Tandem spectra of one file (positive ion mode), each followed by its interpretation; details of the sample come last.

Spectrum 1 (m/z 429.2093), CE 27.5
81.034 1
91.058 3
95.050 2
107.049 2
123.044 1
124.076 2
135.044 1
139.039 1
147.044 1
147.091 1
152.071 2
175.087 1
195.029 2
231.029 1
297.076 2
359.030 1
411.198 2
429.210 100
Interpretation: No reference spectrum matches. Formula: undetermined. Fragments with one fitting formula: 152.071 C8H10NO2+, 139.039 C7H7O3+, 124.076 C7H10NO+, 123.044 C7H7O2+, 107.049 C7H7O+, 95.050 C6H7O+, 81.034 C5H5O+.

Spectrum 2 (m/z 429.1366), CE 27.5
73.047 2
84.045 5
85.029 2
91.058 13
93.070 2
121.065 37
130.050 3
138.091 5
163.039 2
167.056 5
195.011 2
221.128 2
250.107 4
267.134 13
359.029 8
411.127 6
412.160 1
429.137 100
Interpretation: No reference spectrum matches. Formula: undetermined. Neutral losses: H2O to 411.127. Fragments with one fitting formula: 138.091 C8H12NO+, 130.050 C5H8NO3+, 121.065 C8H9O+, 85.029 C4H5O2+.

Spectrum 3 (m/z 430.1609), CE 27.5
60.045 18 C2H6NO+
119.073 25 C8H9N+•
134.060 14 C8H8NO+
135.068 26 C8H9NO+•
150.055 6 C8H8NO2+
159.068 8
252.102 10 C16H14NO2+
254.118 6 C16H16NO2+
269.129 20 C16H17N2O2+
270.112 19
293.128 9 C18H17N2O2+
311.138 7
315.134 32 C17H19N2O4+
339.135 12 C19H19N2O4+
367.129 9 C20H19N2O5+
385.139 100 C20H21N2O6+
412.151 10 C21H22N3O6+
430.161 16 C21H24N3O7+ precursor
Interpretation: Tentatively NC1Cc2ccc(O)c(c2)Oc2ccc(cc2)CC(C(=O)O)NC(=O)C(CO)NC1=O or a related isomer (C21H23N3O7, [M+H]+). Likely class: Carboxylic acids and derivatives.
Candidates for C21H23N3O7 [M+H]+, with the chance of each: NC1Cc2ccc(O)c(c2)Oc2ccc(cc2)CC(C(=O)O)NC(=O)C(CO)NC1=O: 41% | none of these: 59%

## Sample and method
Species named by the depositors: Artocarpus heterophyllus
MS platform: Q Exactive
Title: Reference metabolome of Artocarpus heterophyllus, several tissues, redundant spectra removed
